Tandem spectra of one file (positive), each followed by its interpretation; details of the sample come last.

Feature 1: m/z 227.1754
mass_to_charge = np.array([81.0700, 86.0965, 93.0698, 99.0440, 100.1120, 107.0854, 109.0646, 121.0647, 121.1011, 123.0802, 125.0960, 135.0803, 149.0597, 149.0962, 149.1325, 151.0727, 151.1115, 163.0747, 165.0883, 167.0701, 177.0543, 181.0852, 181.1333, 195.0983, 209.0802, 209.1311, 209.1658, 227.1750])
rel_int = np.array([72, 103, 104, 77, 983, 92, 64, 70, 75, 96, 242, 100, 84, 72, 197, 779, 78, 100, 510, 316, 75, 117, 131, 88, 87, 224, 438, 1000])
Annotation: Tentative composition C12H23N2O2+. RT 3.0 min.

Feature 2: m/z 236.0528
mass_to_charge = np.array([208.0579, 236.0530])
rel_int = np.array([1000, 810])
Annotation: Mass differences fit CO to 208.0579. Ranked ion formulas (unconfirmed): C9H11NNaO5+ (score 0.25, explains 60%). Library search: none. RT 3.1 min.

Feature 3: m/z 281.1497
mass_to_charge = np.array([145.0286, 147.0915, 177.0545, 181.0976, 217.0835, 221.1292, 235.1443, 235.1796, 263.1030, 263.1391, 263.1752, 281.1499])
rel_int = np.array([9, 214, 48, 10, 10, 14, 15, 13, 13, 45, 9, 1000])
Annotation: Tentative composition C14H21N2O4+. (p = 0.84). RT 3.1 min.
Peak assignments: 145.0286: C9H5O2+; 147.0915: C9H11N2+; 177.0545: C10H9O3+; 181.0976: C9H13N2O2+; 221.1292: C12H17N2O2+ (C2H4O2 lost); 235.1443: C13H19N2O2+ (CH2O2 lost); 263.1391: C14H19N2O3+ (H2O lost); 281.1499: precursor

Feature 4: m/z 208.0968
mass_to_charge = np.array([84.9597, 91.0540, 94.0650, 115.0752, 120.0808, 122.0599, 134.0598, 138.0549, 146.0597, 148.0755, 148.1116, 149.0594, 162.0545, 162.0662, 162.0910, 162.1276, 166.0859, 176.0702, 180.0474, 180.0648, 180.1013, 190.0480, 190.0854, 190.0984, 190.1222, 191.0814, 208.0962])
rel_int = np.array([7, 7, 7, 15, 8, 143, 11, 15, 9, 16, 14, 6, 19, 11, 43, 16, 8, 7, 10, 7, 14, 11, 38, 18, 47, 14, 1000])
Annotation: Likely formula C11H13NO3 ([M+H]+, ion C11H14NO3+). (p = 0.75). RT 3.2 min.
Peak assignments: 91.0540: C7H7+; 94.0650: C6H8N+; 115.0752: C6H11O2+ (C5H3NO lost); 120.0808: C8H10N+ (C3H4O3 lost); 122.0599: C7H8NO+ (C4H6O2 lost); 134.0598: C8H8NO+ (C3H6O2 lost); 138.0549: C7H8NO2+ (C4H6O lost); 146.0597: C9H8NO+ (C2H6O2 lost); 148.0755: C9H10NO+ (C2H4O2 lost); 149.0594: C9H9O2+ (C2H5NO lost); 162.0545: C9H8NO2+ (C2H6O lost); 162.0910: C10H12NO+ (CH2O2 lost); 166.0859: C9H12NO2+ (C2H2O lost); 176.0702: C10H10NO2+ (CH4O lost); 180.0648: C9H10NO3+ (C2H4 lost); 180.1013: C10H14NO2+ (CO lost); 190.0854: C11H12NO2+ (H2O lost); 208.0962: precursor

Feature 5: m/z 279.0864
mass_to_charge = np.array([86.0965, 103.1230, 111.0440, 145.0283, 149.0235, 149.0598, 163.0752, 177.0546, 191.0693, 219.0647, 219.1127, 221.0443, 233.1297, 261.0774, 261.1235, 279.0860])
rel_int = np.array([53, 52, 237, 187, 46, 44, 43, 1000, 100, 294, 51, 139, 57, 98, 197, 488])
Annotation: Likely formula C14H14O6 ([M+H]+, ion C14H15O6+). (p = 0.79). RT 3.2 min.
Peak assignments: 111.0440: C6H7O2+; 145.0283: C9H5O2+; 149.0235: C8H5O3+; 149.0598: C9H9O2+; 163.0752: C10H11O2+; 177.0546: C10H9O3+; 191.0693: C11H11O3+ (C3H4O3 lost); 219.0647: C12H11O4+ (C2H4O2 lost); 221.0443: C11H9O5+ (C3H6O lost); 279.0860: precursor
Possible structures for C14H14O6 [M+H]+ (probability): COc1cc(C=CC(=O)O)ccc1OC(=O)CC(C)=O (in silico) 9%; COc1cc(C=CC(=O)OC(=O)CC(C)=O)ccc1O 3%; none of these 88%

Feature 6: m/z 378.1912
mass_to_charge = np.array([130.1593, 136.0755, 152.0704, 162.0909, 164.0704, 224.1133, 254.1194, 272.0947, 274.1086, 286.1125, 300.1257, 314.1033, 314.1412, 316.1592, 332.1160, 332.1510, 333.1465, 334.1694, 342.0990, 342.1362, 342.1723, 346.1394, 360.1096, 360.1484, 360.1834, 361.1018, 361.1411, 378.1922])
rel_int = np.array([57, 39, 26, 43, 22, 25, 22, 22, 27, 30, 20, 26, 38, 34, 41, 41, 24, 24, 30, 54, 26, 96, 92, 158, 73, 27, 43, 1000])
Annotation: Tentative composition C20H28NO6+. The call may need more than this one scan. RT 3.2 min.

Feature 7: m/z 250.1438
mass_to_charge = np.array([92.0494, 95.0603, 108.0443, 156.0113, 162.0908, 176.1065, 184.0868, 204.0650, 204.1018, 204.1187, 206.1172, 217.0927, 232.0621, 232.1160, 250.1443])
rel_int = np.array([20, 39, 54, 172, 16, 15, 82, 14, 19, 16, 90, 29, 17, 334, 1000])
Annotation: Composition C14H20NO3+; not identified further. This ion alone may not settle the call. RT 3.2 min.

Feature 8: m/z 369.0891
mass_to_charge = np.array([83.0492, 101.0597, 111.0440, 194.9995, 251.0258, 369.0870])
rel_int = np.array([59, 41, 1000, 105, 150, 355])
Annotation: Ranked ion formulas (unconfirmed): C20H18O5P+ (score 0.65, explains 83%). If right, neutral C20H17O5P, [M+H]+. If C20H18O5P+: main product ions: 111.0440 C6H7O2+, 101.0597 C5H9O2+, 83.0492 C5H7O+. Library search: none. RT 3.2 min.

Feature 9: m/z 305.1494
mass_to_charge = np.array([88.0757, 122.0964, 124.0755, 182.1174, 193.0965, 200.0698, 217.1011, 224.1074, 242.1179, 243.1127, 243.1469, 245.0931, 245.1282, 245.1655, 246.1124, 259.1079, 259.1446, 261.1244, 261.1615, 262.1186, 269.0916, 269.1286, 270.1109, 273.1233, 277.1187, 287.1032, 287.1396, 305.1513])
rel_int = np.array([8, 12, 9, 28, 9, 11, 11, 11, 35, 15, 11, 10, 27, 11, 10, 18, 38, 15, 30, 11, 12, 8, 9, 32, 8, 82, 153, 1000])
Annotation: Mass differences fit H2O to 287.1396, CH4O to 273.1233, CH2O2 to 259.1446, C2H4O2 to 245.1282. By mass alone: 124.0755 C7H10NO+, 122.0964 C8H12N+, 88.0757 C4H10NO+. No formula scored well. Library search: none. RT 3.2 min.

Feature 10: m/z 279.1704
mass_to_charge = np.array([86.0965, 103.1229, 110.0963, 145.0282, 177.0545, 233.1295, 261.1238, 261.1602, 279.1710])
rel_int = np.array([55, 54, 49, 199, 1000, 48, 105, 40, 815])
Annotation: [M+H]+ of C15H22N2O3; best candidate, uncertain: Feruloylcadaverine, COc1cc(C=CC(=O)NCCCCCN)ccc1O. Class: Cinnamic acids and derivatives. (p = 0.63). RT 3.2 min.
Peak assignments: 86.0965: C5H12N+; 103.1229: C5H15N2+; 110.0963: C7H12N+; 145.0282: C9H5O2+; 177.0545: C10H9O3+; 261.1602: C15H21N2O2+ (H2O lost); 279.1710: precursor
Possible structures for C15H22N2O3 [M+H]+ (probability): Feruloylcadaverine, COc1cc(C=CC(=O)NCCCCCN)ccc1O 63%; none of these 37%

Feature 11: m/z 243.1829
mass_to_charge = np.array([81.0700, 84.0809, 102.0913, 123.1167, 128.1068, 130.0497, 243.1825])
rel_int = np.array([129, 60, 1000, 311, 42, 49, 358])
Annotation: By mass alone: 123.1167 C9H15+, 102.0913 C5H12NO+, 84.0809 C5H10N+, 81.0700 C6H9+. No formula scored well. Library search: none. RT 3.3 min.

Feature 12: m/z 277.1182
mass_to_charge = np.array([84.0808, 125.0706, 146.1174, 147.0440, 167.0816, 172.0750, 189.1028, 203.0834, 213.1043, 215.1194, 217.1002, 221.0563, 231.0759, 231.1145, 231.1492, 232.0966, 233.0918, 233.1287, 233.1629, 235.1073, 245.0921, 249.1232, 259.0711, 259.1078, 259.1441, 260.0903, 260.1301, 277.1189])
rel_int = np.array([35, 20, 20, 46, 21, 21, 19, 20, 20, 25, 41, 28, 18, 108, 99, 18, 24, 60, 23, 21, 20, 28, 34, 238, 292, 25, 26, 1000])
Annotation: Composition C14H17N2O4+; not identified further. RT 3.3 min.

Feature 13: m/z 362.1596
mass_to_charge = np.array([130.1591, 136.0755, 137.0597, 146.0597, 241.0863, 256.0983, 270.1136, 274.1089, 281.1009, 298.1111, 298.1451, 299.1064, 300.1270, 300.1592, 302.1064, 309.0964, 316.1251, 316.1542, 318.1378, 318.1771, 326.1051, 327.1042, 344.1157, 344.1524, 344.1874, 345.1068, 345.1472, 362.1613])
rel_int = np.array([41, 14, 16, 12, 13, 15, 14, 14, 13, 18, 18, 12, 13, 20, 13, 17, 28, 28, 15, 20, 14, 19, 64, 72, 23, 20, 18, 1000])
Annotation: Mass differences fit CH2O2 to 316.1542. By mass alone: 146.0597 C9H8NO+, 137.0597 C8H9O2+, 136.0755 C8H10NO+, 130.1591 C8H20N+. Often a marker: 136.0755 (tyrosine immonium); isomers are possible. No formula scored well. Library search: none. RT 3.3 min.

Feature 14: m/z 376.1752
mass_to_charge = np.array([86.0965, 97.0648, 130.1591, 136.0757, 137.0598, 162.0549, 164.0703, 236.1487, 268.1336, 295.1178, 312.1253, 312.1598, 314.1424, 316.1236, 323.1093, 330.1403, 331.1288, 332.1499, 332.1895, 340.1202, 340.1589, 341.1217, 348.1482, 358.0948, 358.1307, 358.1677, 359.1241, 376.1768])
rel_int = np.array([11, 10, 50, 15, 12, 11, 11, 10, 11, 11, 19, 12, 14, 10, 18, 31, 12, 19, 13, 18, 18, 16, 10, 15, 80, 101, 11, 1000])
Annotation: Tentative composition C20H26NO6+. RT 3.3 min.

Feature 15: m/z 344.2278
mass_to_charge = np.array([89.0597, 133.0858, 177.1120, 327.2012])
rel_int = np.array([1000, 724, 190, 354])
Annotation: Likely heptaethylene glycol, OCCOCCOCCOCCOCCOCCOCCO (C14H30O8, [M+NH4]+). Class: Organooxygen compounds. (p = 0.80). RT 3.3 min.
Peak assignments: 89.0597: C4H9O2+ from *CCOCCO; 133.0858: C6H13O3+ from *CCOCCOCCO; 177.1120: C8H17O4+ from *CCOCCOCCOCCO; 327.2012: C14H31O8+ (NH3 lost)
Possible structures for C14H30O8 [M+NH4]+ (probability): heptaethylene glycol, OCCOCCOCCOCCOCCOCCOCCO 80%; none of these 20%

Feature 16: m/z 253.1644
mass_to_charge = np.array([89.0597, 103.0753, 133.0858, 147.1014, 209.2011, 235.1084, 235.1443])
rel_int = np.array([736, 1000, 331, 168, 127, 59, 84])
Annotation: Ranked ion formulas (unconfirmed): C11H25O6+ (score 0.81, explains 59%). If right, neutral C11H24O6, [M+H]+. If C11H25O6+: peaks explained: 147.1014 C7H15O3+, 133.0858 C6H13O3+, 103.0753 C5H11O2+, 89.0597 C4H9O2+. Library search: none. RT 3.3 min.

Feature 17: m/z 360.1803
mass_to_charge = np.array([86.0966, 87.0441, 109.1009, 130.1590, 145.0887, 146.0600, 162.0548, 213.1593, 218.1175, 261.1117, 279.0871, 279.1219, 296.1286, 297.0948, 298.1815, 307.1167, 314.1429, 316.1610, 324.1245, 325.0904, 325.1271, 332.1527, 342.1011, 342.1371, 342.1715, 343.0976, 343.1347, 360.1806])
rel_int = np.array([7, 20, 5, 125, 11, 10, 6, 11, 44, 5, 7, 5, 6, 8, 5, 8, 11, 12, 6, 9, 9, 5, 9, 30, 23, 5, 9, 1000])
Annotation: Tentative composition C20H26NO5+. (p = 0.51). RT 3.3 min.
Peak assignments: 86.0966: C5H12N+; 87.0441: C4H7O2+; 109.1009: C8H13+; 130.1590: C8H20N+; 146.0600: C9H8NO+; 162.0548: C9H8NO2+; 218.1175: C13H16NO2+; 261.1117: C15H17O4+ (C5H9NO lost); 279.1219: C15H19O5+ (C5H7N lost); 296.1286: C18H18NO3+ (C2H8O2 lost); 360.1806: precursor

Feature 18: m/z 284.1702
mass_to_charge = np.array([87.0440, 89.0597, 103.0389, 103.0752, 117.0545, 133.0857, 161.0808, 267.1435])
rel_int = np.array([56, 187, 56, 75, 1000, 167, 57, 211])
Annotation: [M+NH4]+ of C11H22O7; best candidate, uncertain: COC(=O)COCCOCCOCCOCCO. Class: Carboxylic acids and derivatives. (p = 0.69). RT 3.4 min.
Peak assignments: 87.0440: C4H7O2+; 89.0597: C4H9O2+; 103.0389: C4H7O3+; 103.0752: C5H11O2+; 117.0545: C5H9O3+; 133.0857: C6H13O3+; 267.1435: C11H23O7+ (NH3 lost)
Possible structures for C11H22O7 [M+NH4]+ (probability): COC(=O)COCCOCCOCCOCCO 69%; none of these 31%

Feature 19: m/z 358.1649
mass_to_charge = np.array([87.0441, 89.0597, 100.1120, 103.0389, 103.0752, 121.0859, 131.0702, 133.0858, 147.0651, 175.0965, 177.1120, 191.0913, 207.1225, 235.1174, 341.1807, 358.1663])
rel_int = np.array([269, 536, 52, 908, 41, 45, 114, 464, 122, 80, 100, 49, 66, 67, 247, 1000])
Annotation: Ranked ion formulas (unconfirmed): C20H24NO5+ (score 0.66, explains 82%). If C20H24NO5+: peaks explained: 191.0913 C8H15O5+, 175.0965 C8H15O4+, 147.0651 C6H11O4+, 131.0702 C6H11O3+, 103.0752 C5H11O2+, 103.0389 C4H7O3+, 100.1120 C6H14N+, 87.0441 C4H7O2+. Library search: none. RT 3.4 min.

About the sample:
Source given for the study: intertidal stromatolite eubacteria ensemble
Acquired on: Q Exactive
Study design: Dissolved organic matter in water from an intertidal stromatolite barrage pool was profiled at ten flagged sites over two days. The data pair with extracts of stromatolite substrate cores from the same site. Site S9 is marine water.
Extract: methanol (100%)
Method: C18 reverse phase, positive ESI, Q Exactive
Site: S2
Setting: stromatolite barrage pool
Material: pool water (dissolved organic matter)
Data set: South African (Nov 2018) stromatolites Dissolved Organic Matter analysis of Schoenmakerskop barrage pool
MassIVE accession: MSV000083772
